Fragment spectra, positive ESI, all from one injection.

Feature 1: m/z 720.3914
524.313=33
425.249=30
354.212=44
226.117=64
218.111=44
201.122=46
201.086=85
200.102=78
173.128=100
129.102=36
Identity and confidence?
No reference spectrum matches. No formula scored well. Observed at 3.9 min.

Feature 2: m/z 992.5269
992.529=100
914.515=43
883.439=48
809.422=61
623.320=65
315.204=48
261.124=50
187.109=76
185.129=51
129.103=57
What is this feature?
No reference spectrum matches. No formula scored well. Fragments with one fitting formula: 129.103 C6H13N2O+. Observed at 4.4 min.

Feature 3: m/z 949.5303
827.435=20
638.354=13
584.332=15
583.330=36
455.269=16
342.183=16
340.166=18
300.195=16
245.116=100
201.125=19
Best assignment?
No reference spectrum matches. No formula scored well. Observed at 5.3 min.

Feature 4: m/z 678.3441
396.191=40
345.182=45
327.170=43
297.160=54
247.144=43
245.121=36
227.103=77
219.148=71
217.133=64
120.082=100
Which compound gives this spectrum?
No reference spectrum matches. No formula scored well. Fragments with one fitting formula: 120.082 C8H10N+. Observed at 4.2 min.

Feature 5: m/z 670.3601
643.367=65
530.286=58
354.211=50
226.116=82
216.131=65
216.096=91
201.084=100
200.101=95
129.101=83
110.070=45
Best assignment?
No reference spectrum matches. No formula scored well. Observed at 3.8 min.

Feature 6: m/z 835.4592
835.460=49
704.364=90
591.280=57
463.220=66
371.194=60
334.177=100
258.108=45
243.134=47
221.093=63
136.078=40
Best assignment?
C39H63N8O12+; most likely C39H62N8O12 as [M+H]+. No structure assigned. Class: Carboxylic acids and derivatives. (p = 0.84). Observed at 4.4 min.
Annotated peaks: 221.093 C11H13N2O3+ | 835.460 C39H63N8O12+ (precursor)

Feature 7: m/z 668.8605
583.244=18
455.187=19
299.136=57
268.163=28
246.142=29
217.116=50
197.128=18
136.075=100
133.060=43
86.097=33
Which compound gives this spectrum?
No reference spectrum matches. No formula scored well. Fragments with one fitting formula: 86.097 C5H12N+. Observed at 3.7 min.

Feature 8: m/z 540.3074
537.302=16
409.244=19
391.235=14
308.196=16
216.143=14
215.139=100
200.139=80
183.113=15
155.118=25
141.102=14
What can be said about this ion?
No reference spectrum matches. No formula scored well. Observed at 4.0 min.

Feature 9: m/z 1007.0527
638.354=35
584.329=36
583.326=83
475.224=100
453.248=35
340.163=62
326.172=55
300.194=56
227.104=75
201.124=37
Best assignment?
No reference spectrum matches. No formula scored well. Observed at 5.5 min.

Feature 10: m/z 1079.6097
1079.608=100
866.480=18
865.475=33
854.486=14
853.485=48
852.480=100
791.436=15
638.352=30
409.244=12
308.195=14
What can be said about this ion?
[M+H]+ of C49H82N12O15; a weak lead is CCC(C)C(NC(=O)C(N)CC(N)=O)C(=O)N1CCCC1C(=O)N1CCCC1C(=O)NC(CC(C)C)C(=O)NC(C(=O)NC(CCC(N)=O)C(=O)NC(C(=O)N1CCCC1C(=O)NC(C(=O)O)C(C)C)C(C)O)C(C)O or something close to it. Class: Polypeptides. (p = 0.51). Observed at 4.0 min.
Structure candidates for C49H82N12O15 [M+H]+, most likely first: 34% CCC(C)C(NC(=O)C(N)CC(N)=O)C(=O)N1CCCC1C(=O)N1CCCC1C(=O)NC(CC(C)C)C(=O)NC(C(=O)NC(CCC(N)=O)C(=O)NC(C(=O)N1CCCC1C(=O)NC(C(=O)O)C(C)C)C(C)O)C(C)O | 3% CC(C)CC(NC(=O)C1CCCN1C(=O)C1CCCN1C(=O)C(CC(C)C)NC(=O)C(N)CC(N)=O)C(=O)NC(C(=O)NC(CCC(N)=O)C(=O)NC(C(=O)N1CCCC1C(=O)NC(C(=O)O)C(C)C)C(C)O)C(C)O (in silico) | 63% not listed

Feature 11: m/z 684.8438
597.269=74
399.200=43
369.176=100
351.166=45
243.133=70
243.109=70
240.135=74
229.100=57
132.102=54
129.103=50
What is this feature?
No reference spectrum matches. No formula scored well. Observed at 4.0 min.

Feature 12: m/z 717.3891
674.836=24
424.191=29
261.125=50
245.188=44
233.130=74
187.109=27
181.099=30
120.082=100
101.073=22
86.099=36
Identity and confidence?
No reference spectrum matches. No formula scored well. Fragments with one fitting formula: 120.082 C8H10N+. Observed at 4.5 min.

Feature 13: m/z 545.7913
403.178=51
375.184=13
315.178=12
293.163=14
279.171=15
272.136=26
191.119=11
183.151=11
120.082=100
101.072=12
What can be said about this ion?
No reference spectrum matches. No formula scored well. Fragments with one fitting formula: 120.082 C8H10N+, 101.072 C4H9N2O+. Observed at 4.4 min.

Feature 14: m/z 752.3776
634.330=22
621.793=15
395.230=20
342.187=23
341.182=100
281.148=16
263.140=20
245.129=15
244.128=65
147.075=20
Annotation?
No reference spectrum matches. No formula scored well. Observed at 4.2 min.

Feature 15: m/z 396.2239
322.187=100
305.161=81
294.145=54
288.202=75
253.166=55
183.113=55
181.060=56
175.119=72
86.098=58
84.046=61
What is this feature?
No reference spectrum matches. No formula scored well. Precursor loses C3H9NO2 to 305.161. Fragments with one fitting formula: 86.098 C5H12N+. Observed at 4.0 min.

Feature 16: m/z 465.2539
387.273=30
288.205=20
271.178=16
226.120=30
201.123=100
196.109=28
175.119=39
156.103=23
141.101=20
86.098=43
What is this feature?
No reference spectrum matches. No formula scored well. Fragments with one fitting formula: 156.103 C8H14NO2+. Observed at 3.9 min.

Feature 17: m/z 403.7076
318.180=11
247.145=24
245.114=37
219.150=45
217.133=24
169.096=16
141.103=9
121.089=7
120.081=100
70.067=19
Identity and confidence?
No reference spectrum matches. No formula scored well. Fragments with one fitting formula: 120.081 C8H10N+. Observed at 4.2 min.

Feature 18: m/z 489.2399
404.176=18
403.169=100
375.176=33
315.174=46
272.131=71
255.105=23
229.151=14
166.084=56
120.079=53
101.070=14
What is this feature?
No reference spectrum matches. No formula scored well. Observed at 3.9 min.

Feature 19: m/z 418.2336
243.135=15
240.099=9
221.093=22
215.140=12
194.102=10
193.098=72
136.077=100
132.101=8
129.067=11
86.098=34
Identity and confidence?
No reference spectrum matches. Candidate ion formulas, none certain: C22H32N3O5+ (75% of fragment height). Fragments with one fitting formula: 136.077 C8H10NO+, 86.098 C5H12N+. Observed at 4.4 min.

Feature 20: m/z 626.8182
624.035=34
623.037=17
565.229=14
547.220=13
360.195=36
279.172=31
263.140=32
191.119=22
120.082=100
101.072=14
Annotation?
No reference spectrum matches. No formula scored well. Fragments with one fitting formula: 120.082 C8H10N+, 101.072 C4H9N2O+. Observed at 4.4 min.

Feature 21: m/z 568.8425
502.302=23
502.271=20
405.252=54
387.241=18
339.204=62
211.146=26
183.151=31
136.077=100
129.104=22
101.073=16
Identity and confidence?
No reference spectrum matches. No formula scored well. Fragments with one fitting formula: 136.077 C8H10NO+, 129.104 C6H13N2O+. Observed at 4.3 min.

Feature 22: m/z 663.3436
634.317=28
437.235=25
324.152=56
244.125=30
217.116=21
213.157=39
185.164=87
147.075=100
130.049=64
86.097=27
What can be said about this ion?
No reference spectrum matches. No formula scored well. Fragments with one fitting formula: 86.097 C5H12N+. Observed at 3.7 min.

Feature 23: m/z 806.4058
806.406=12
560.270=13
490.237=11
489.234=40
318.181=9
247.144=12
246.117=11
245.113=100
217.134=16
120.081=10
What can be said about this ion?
C41H56N7O10+; most likely C41H55N7O10 as [M+H]+. No structure assigned. A better scan would help confirm this. (p = 0.74). Observed at 4.2 min.
Structure candidates for C41H55N7O10 [M+H]+, most likely first: 42% CC(NC(=O)C(NC(=O)C(N)Cc1ccccc1)C(C)C)C(=O)N1CCCC1C(=O)NC(Cc1ccccc1)C(=O)N1CCCC1C(=O)NC(CCC(=O)O)C(=O)O | 58% not listed
Annotated peaks: 120.081 C8H10N+ | 217.134 C13H17N2O+ | 245.113 C10H17N2O5+ | 806.406 C41H56N7O10+ (precursor)

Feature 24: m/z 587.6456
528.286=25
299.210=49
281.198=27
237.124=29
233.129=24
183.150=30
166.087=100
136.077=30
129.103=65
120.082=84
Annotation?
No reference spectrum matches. No formula scored well. Fragments with one fitting formula: 136.077 C8H10NO+, 129.103 C6H13N2O+, 120.082 C8H10N+. Observed at 3.9 min.

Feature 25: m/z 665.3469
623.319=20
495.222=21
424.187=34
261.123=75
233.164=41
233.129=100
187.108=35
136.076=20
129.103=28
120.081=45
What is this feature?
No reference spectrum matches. No formula scored well. Fragments with one fitting formula: 129.103 C6H13N2O+, 120.081 C8H10N+. Observed at 4.0 min.

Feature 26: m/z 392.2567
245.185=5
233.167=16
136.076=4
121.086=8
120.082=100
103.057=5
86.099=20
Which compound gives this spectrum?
[M+H]+ of C21H33N3O4; a weak lead is Phe-Ile-Leu, CCC(C)C(NC(=O)C(N)Cc1ccccc1)C(=O)NC(CC(C)C)C(=O)O or something close to it. Class: Polypeptides. (p = 0.52). Observed at 4.3 min.
Annotated peaks: 120.082 C8H10N+ | 136.076 C8H10NO+ | 233.167 C14H21N2O+

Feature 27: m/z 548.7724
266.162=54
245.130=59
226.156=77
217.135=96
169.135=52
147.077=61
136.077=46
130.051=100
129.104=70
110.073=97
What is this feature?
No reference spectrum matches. No formula scored well. Fragments with one fitting formula: 169.135 C9H17N2O+, 147.077 C5H11N2O3+, 136.077 C8H10NO+, 130.051 C5H8NO3+, 129.104 C6H13N2O+. Observed at 3.9 min.

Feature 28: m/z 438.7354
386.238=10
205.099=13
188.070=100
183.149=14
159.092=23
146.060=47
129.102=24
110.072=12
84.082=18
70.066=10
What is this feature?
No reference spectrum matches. No formula scored well. Fragments with one fitting formula: 159.092 C10H11N2+, 84.082 C5H10N+, 70.066 C4H8N+. Observed at 4.1 min.

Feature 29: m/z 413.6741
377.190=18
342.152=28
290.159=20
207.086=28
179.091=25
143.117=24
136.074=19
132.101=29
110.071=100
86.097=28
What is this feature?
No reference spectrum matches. No formula scored well. Fragments with one fitting formula: 110.071 C5H8N3+, 86.097 C5H12N+. Observed at 3.7 min.

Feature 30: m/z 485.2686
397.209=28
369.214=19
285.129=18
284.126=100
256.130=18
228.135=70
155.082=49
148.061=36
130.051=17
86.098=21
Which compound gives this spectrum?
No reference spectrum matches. No formula scored well. Fragments with one fitting formula: 130.051 C5H8NO3+, 86.098 C5H12N+. Observed at 3.9 min.

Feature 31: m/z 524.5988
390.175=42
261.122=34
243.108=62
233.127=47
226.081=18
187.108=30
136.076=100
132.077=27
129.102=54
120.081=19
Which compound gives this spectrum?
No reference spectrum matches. No formula scored well. Fragments with one fitting formula: 120.081 C8H10N+. Observed at 4.1 min.

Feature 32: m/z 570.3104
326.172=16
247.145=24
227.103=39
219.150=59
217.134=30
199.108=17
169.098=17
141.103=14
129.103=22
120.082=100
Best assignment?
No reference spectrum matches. No formula scored well. Fragments with one fitting formula: 129.103 C6H13N2O+, 120.082 C8H10N+. Observed at 4.2 min.

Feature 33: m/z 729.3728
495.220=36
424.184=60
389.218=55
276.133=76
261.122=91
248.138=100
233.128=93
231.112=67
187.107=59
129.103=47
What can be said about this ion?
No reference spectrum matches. No formula scored well. Fragments with one fitting formula: 129.103 C6H13N2O+. Observed at 4.1 min.

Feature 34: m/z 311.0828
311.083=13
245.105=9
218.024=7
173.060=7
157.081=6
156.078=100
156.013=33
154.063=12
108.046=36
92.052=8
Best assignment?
[M+H]+ of C12H14N4O4S, probably Sulfadimethoxine, COc1cc(NS(=O)(=O)c2ccc(N)cc2)nc(OC)n1. Class: Benzene and substituted derivatives. (p = 0.79). Observed at 4.3 min.
Structure candidates for C12H14N4O4S [M+H]+, most likely first: 79% Sulfadimethoxine, COc1cc(NS(=O)(=O)c2ccc(N)cc2)nc(OC)n1 | 9% sulphamoprine, COc1cc(OC)nc(NS(=O)(=O)c2ccc(N)cc2)n1 | 5% Sulfadoxine, COc1ncnc(NS(=O)(=O)c2ccc(N)cc2)c1OC | 7% not listed
Annotated peaks: 108.046 C6H6NO+ | 154.063 C6H8N3O2+ | 156.013 C6H6NO2S+ | 156.078 C6H10N3O2+ | 218.024 C6H8N3O4S+ (loss of C6H7N) | 245.105 C12H13N4O2+ (loss of H2O2S) | 311.083 C12H15N4O4S+ (precursor)

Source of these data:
Source given for the study: food metagenome
Instrument: maXis
Study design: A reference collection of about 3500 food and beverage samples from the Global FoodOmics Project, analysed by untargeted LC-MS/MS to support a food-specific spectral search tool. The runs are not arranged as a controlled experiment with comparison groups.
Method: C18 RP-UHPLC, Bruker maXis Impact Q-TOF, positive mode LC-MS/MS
Extract: ethanol
Material: food and beverage
Study: Global Foodomics dataset 3500
Keywords: food
